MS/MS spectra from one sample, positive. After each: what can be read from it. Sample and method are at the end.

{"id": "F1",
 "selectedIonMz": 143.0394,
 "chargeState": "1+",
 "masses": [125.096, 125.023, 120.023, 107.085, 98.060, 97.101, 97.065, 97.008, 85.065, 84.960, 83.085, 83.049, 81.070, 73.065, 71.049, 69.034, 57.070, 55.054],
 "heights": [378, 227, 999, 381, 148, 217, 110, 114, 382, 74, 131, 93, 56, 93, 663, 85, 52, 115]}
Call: Small ions: 98.060 C5H8NO+, 97.065 C6H9O+, 83.049 C5H7O+, 81.070 C6H9+, 71.049 C4H7O+, 69.034 C4H5O+. Retention time: 60 s.

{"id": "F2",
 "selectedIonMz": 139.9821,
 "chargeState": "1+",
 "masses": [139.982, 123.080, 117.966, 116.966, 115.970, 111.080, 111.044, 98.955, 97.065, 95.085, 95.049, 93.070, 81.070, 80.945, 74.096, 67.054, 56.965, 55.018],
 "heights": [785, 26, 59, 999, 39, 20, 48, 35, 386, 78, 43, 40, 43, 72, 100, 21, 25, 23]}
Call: No confident match or formula. Retention time: 61 s.

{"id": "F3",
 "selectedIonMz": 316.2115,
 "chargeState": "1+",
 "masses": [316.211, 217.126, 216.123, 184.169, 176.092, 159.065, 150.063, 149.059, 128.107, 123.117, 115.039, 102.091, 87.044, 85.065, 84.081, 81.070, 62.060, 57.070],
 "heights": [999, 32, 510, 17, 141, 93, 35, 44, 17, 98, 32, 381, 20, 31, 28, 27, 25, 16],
 "assignment": ["precursor", "", "C10H18NO4+", "", "C7H14NO4+", "C7H11O4+", "", "C9H9O2+", "", "C9H15+", "C5H7O3+", "C5H12NO+", "", "C5H9O+", "C5H10N+", "C6H9+", "C2H8NO+", ""]}
Call: Tentatively COC(=O)CCC(=O)OCCN1C(C)(C)CC(O)CC1(C)C (C16H29NO5, [M+H]+). Retention time: 61 s.
Candidates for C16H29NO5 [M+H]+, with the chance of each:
COC(=O)CCC(=O)OCCN1C(C)(C)CC(O)CC1(C)C (0.63)
C=C(CC(=O)OC)OOCCN1C(C)(C)CC(O)CC1(C)C (0.06)
COC(=O)CCC(=O)OCCN1C(C)(C)CCC(O)C1(C)C (0.03)
not listed (0.28)

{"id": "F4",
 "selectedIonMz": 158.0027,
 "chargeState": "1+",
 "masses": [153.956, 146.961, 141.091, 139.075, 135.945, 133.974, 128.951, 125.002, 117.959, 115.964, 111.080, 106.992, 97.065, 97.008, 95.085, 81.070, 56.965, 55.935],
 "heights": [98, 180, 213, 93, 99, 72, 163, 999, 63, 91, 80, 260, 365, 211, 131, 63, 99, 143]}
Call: No annotation. Retention time: 61 s.

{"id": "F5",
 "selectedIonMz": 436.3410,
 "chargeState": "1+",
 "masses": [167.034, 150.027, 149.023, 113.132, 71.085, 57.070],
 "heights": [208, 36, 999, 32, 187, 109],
 "assignment": ["C8H7O4+", "", "C8H5O3+", "", "C5H11+", "C4H9+"]}
Call: Likely formula C26H42O4 ([M+NH4]+, ion C26H46NO4+). Likely class: Benzene and substituted derivatives. Retention time: 62 s.
Candidates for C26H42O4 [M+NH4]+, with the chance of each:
Dinonyl phthalate, CCCCCCCCCOC(=O)c1ccccc1C(=O)OCCCCCCCCC (0.11)
Octyl decyl phthalate, CCCCCCCCCCOC(=O)c1ccccc1C(=O)OCCCCCCCC (0.05)
1-O-heptyl 2-O-undecyl benzene-1,2-dicarboxylate, CCCCCCCCCCCOC(=O)c1ccccc1C(=O)OCCCCCCC (0.04)
bis(2-ethylheptyl) benzene-1,2-dicarboxylate, CCCCCC(CC)COC(=O)c1ccccc1C(=O)OCC(CC)CCCCC (0.03)
not listed (0.77)

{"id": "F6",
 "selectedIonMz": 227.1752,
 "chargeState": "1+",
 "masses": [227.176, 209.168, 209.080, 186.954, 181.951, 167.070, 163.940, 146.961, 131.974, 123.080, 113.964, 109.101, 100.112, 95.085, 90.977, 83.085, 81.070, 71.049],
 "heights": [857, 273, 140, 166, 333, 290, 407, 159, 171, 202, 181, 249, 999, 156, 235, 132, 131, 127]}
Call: Ion formula probably C12H23N2O2+. Retention time: 63 s.

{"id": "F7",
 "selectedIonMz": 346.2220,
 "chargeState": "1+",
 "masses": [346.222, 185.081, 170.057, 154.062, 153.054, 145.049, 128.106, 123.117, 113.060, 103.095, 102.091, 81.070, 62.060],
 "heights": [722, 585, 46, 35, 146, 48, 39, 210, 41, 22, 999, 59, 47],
 "assignment": ["precursor", "C9H13O4+", "", "", "C8H9O3+", "C6H9O4+", "", "C9H15+", "C6H9O2+", "", "C5H12NO+", "C6H9+", "C2H8NO+"]}
Call: Likely formula C17H31NO6 ([M+H]+, ion C17H32NO6+). This scan alone may not settle the call. Retention time: 63 s.
Candidates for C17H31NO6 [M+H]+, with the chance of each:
CC1(C)CC(OC(=O)CCC(=O)OCCO)CC(C)(C)N1CCO (in silico) (0.13)
CC1(C)CC(OCCOC(=O)CCC(=O)O)CC(C)(C)N1CCO (in silico) (0.04)
not listed (0.83)

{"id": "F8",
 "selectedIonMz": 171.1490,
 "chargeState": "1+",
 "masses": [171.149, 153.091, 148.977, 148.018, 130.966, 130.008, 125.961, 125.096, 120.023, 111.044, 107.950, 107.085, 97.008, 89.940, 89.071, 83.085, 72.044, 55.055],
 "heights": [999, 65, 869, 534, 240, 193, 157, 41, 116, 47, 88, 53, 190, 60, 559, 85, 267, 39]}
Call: Ion formula probably C9H19N2O+. This scan alone may not settle the call. Much of the strong signal is not assigned to this ion. Retention time: 63 s.

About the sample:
Source given for the study: built environment
Instrument: Q Exactive
Study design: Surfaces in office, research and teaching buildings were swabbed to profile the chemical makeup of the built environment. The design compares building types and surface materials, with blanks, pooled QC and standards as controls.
Setting: research building
Surface location: 1st floor directory by grand staircase
Method: C18 positive ESI Q Exactive Plus
Extract: 50% ethanol
Material: plastic surface swab
Data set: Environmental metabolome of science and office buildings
